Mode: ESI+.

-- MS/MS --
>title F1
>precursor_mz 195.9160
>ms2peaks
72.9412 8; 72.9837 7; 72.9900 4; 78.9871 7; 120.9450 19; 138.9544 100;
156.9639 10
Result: Likely inorganic or metal-containing ion. Estimated probability 0.80. RT 0.0 min.

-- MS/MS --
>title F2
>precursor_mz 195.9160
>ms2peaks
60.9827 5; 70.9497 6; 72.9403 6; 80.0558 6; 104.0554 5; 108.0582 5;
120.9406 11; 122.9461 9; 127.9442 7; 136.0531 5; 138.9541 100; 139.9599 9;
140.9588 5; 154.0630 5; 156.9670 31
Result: Likely inorganic or metal-containing ion. Estimated probability 0.80. RT 0.0 min.

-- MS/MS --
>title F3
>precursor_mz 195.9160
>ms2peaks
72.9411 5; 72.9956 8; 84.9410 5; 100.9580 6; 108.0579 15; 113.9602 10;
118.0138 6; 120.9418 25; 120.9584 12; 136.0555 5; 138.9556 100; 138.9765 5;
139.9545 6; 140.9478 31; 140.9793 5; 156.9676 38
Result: Likely inorganic or metal-containing ion. This scan alone may not settle the call. Estimated probability 0.78. RT 0.0 min.

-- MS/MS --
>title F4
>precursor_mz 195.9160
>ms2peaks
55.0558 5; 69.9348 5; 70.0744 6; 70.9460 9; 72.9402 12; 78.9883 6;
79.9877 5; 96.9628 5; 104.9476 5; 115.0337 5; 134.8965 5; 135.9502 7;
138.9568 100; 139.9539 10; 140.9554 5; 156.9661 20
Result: Likely inorganic or metal-containing ion. Estimated probability 0.80. RT 0.1 min.

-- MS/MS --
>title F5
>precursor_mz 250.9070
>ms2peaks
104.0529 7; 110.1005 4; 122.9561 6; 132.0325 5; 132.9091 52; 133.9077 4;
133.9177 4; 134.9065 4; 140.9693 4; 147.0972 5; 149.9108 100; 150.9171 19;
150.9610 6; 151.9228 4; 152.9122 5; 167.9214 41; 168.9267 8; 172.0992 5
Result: Likely inorganic or metal-containing ion. Estimated probability 0.80. RT 0.1 min.

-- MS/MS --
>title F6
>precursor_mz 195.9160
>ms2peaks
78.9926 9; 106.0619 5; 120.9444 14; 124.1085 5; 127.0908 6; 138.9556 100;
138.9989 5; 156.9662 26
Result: Likely inorganic or metal-containing ion. Estimated probability 0.80. RT 0.1 min.

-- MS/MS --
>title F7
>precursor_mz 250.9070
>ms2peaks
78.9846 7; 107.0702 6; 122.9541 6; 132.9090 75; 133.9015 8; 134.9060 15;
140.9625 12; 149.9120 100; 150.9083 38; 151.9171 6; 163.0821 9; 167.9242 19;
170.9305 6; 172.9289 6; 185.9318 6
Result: Likely inorganic or metal-containing ion. Estimated probability 0.80. RT 0.1 min.

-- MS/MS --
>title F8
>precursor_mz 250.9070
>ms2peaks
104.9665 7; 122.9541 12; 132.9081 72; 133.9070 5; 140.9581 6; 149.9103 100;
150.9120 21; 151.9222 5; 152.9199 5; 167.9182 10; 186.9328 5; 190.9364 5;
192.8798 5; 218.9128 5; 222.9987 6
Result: Likely inorganic or metal-containing ion. Estimated probability 0.80. RT 0.2 min.

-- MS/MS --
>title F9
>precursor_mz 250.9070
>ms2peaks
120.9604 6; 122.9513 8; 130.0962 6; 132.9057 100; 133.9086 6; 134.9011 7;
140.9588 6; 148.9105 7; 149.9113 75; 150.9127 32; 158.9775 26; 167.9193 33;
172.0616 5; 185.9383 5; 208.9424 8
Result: Likely inorganic or metal-containing ion. Estimated probability 0.80. RT 0.2 min.

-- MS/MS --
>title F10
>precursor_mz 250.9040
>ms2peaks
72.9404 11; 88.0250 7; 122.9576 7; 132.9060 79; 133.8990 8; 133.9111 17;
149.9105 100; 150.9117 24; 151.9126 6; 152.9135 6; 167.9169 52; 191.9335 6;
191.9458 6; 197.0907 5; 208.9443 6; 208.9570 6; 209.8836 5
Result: Likely inorganic or metal-containing ion. Estimated probability 0.80. RT 0.2 min.

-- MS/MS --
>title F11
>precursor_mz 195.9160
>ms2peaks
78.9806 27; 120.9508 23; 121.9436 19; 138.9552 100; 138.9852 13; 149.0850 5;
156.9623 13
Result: Likely inorganic or metal-containing ion. Estimated probability 0.65. RT 0.2 min.

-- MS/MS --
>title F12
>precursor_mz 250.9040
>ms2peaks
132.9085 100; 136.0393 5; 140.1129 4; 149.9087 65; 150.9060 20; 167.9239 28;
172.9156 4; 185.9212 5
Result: Likely inorganic or metal-containing ion. Estimated probability 0.80. RT 0.2 min.

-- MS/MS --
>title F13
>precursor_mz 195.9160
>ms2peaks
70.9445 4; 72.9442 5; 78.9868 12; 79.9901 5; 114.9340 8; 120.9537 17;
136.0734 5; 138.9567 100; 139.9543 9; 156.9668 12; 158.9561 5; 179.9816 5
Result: Likely inorganic or metal-containing ion. Estimated probability 0.80. RT 0.3 min.

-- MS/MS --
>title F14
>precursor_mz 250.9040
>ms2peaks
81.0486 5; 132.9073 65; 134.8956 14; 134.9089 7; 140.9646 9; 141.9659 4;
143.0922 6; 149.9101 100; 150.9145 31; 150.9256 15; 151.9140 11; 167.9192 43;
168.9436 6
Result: Likely inorganic or metal-containing ion. Estimated probability 0.80. RT 0.3 min.

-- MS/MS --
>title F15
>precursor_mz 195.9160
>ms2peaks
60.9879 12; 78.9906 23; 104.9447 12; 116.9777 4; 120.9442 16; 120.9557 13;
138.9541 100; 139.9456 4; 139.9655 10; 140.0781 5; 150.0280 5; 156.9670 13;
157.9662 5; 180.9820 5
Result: Likely inorganic or metal-containing ion. Estimated probability 0.80. RT 0.3 min.

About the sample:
Species: Bacillus velezensis
Mass spectrometer: Xevo G2 Q-Tof
Preparation in this study: Extracts from agar cultures analysed by LC-MS on a Xevo G2 Q-Tof, centroid data; three injections per sample.
Medium: LB
Treatment: monoculture (no co-culture partner)
Title: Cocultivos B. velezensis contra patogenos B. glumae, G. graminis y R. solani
